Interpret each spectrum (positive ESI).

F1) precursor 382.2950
67.0544 : 68.85 <C5H7+>
69.0701 : 36.04 <C5H9+>
79.0544 : 47.73 <C6H7+>
81.0700 : 76.71 <C6H9+>
83.0856 : 26.22 <C6H11+>
91.0542 : 63.87 <C7H7+>
93.0699 : 59.38 <C7H9+>
95.0854 : 100.00 <C7H11+>
97.0649 : 36.23 <C6H9O+>
105.0700 : 49.10 <C8H9+>
107.0855 : 41.48 <C8H11+>
109.1010 : 43.53 <C8H13+>
117.0698 : 41.28 <C9H9+>
119.0855 : 60.89 <C9H11+>
121.1010 : 69.29 <C9H13+>
131.0854 : 61.52 <C10H11+>
133.1014 : 37.21 <C10H13+>
135.1167 : 33.98 <C10H15+>
145.1011 : 46.63 <C11H13+>
159.1169 : 38.79 <C12H15+>
173.1324 : 29.93 <C13H17+>
329.2466 : 27.83 <C22H33O2+ (loss of 2 H2O + NH3)>
Annotation: C22H40NO4+; most likely C22H36O4 as [M+NH4]+. No structure assigned. Confidence 0.82. Observed at 262 s.

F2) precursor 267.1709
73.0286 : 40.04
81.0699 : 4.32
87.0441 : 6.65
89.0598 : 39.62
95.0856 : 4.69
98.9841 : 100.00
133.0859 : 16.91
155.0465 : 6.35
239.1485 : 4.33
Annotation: Fragments with one fitting formula: 89.0598 C4H9O2+, 87.0441 C4H7O2+, 73.0286 C3H5O2+. Commonly read as 89.0598 (polyethylene glycol unit), though other structures fit. Formula candidates: C12H28O4P+ (79% of fragment height). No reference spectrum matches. Observed at 260 s.

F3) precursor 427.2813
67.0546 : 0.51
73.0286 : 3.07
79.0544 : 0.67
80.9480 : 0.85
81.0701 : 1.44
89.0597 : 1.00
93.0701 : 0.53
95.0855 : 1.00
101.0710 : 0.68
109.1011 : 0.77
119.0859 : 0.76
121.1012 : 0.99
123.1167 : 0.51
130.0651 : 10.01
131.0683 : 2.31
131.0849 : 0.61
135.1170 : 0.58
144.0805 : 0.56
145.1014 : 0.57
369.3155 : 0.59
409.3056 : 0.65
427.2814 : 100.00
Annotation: The ion is C25H40NaO4+. This ion alone may not settle the call. Observed at 257 s.

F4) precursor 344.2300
67.0546 : 10.15 <C5H7+>
71.0495 : 7.97 <C4H7O+>
81.0700 : 11.24 <C6H9+>
87.0262 : 12.16
87.0441 : 4.16 <C4H7O2+>
89.0597 : 100.00 <C4H9O2+>
93.0700 : 8.81 <C7H9+>
95.0855 : 11.24 <C7H11+>
107.0855 : 4.38 <C8H11+>
109.1013 : 4.03 <C8H13+>
119.0855 : 8.47 <C9H11+>
121.1012 : 7.60 <C9H13+>
131.0857 : 8.51 <C10H11+>
133.0860 : 76.22 <C6H13O3+>
177.1121 : 16.60 <C8H17O4+>
327.2004 : 34.03 <C14H31O8+ (loss of NH3)>
Annotation: Likely heptaethylene glycol, OCCOCCOCCOCCOCCOCCOCCO (C14H30O8, [M+NH4]+). Confidence 0.89. Observed at 264 s.
Ranked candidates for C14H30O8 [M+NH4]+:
  heptaethylene glycol, OCCOCCOCCOCCOCCOCCOCCO, p=0.89
  other, p=0.11

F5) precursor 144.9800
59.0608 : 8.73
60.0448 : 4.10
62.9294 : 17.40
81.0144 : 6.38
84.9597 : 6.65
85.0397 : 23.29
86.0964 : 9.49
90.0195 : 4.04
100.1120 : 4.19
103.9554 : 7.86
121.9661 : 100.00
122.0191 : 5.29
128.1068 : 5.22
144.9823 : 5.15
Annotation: No confident formula. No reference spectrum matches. Observed at 259 s.

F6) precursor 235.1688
57.0703 : 16.97 <C4H9+>
93.0697 : 1.22 <C7H9+>
121.1012 : 1.24 <C9H13+>
123.0441 : 1.21 <C7H7O2+>
179.1066 : 24.46 <C11H15O2+ (loss of C4H8)>
235.1692 : 100.00 <precursor>
Annotation: Likely 3,5-Ditert-butyl-4-hydroxybenzaldehyde, CC(C)(C)c1cc(C=O)cc(C(C)(C)C)c1O (C15H22O2, [M+H]+). Confidence 0.88. Observed at 263 s.
Ranked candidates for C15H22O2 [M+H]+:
  3,5-Ditert-butyl-4-hydroxybenzaldehyde, CC(C)(C)c1cc(C=O)cc(C(C)(C)C)c1O, p=0.88
  3,5-Di-tert-butylsalicylaldehyde, CC(C)(C)c1cc(C=O)c(O)c(C(C)(C)C)c1, p=0.06
  other, p=0.06

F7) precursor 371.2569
73.0286 : 5.37 <C3H5O2+>
81.0700 : 7.18 <C6H9+>
89.0597 : 24.40
93.0698 : 5.21 <C7H9+>
95.0855 : 6.85 <C7H11+>
97.0647 : 5.42 <C6H9O+>
107.0854 : 6.00 <C8H11+>
109.1012 : 4.82 <C8H13+>
119.0856 : 4.46 <C9H11+>
121.1010 : 6.40 <C9H13+>
133.0859 : 13.77
135.1169 : 8.92 <C10H15+>
147.1168 : 5.20 <C11H15+>
161.0960 : 6.30 <C11H13O+>
161.1324 : 4.09 <C12H17+>
175.1118 : 5.41 <C12H15O+>
175.1478 : 4.57 <C13H19+>
199.1480 : 4.01 <C15H19+>
217.1590 : 5.47 <C15H21O+>
235.1692 : 23.86 <C15H23O2+>
353.2469 : 5.15 <C24H33O2+ (loss of H2O)>
371.2569 : 100.00 <precursor>
Annotation: [M+H]+ of C24H34O3; probably CC(CCC(=O)O)C1CCC2C3=CC=C4CC(=O)CCC4(C)C3CCC21C or a near isomer. Confidence 0.71. Observed at 259 s.
Ranked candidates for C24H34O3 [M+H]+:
  CC(CCC(=O)O)C1CCC2C3=CC=C4CC(=O)CCC4(C)C3CCC21C, p=0.39
  CC(CCC(=O)O)C1CCC2C3C=CC4=CC5CC(O5)C4(C)C3CCC12C, p=0.07
  CC(CCC(=O)O)C1CCC2C3C=CC4=CCCC(=O)C4(C)C3CCC12C, p=0.05
  other, p=0.49

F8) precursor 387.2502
55.0548 : 1.53 <C4H7+>
69.0700 : 1.62 <C5H9+>
81.0700 : 3.38 <C6H9+>
87.0440 : 3.34 <C4H7O2+>
89.0597 : 14.47
93.0699 : 2.94 <C7H9+>
95.0855 : 5.15 <C7H11+>
97.1013 : 6.27 <C7H13+>
98.1045 : 1.44
107.0854 : 3.27 <C8H11+>
109.1013 : 1.61 <C8H13+>
131.0858 : 2.85 <C10H11+>
133.0647 : 3.45 <C9H9O+>
133.0858 : 8.98
135.1168 : 1.53 <C10H15+>
145.1010 : 2.78 <C11H13+>
159.1172 : 2.80 <C12H15+>
177.1122 : 2.40
322.2740 : 3.04
337.2521 : 1.52
369.2788 : 3.52
387.2501 : 100.00 <precursor>
Annotation: Ion formula probably C22H36NaO4+. Confidence 0.75. Observed at 262 s.

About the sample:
Source given for the study: environmental samples
Instrument: Q Exactive
Preparation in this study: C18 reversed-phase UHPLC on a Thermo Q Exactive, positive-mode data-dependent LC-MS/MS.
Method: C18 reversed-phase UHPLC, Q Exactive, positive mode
Title: EMP 500 Metabolomics
MassIVE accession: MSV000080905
